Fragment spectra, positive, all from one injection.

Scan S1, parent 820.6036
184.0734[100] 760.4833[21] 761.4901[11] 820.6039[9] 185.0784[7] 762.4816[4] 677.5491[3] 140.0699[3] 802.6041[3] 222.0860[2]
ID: Probably PC 36:1;O2, C44H86NO10P, as [M+H]+. (p = 0.89). RT 9.2 min.
Peak assignments: 820.6039 C44H87NO10P+ precursor; 184.0734 C5H15NO4P+

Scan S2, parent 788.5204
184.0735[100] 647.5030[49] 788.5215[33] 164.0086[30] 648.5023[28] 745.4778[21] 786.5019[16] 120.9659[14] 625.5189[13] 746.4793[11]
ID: Tentative composition C43H76NNaO8P+. (p = 0.59). RT 9.3 min.
Peak assignments: 788.5215 C43H76NNaO8P+ precursor; 745.4778 C41H71NaO8P+ (loss of C2H5N); 648.5023 C42H66NO4+; 164.0086 C2H8NNaO4P+

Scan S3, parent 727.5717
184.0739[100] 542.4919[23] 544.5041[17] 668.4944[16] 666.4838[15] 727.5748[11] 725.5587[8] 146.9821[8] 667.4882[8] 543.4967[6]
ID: Losses from the precursor: C3H9N to 668.4944. RT 9.7 min.

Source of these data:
Acquired on: maXis
Sample metadata: blank injection
Study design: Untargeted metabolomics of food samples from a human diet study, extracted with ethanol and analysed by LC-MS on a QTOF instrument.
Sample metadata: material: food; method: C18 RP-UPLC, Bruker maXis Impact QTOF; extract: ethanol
Study: ONR - Human Diet - QTOF
Tags: food
Accession: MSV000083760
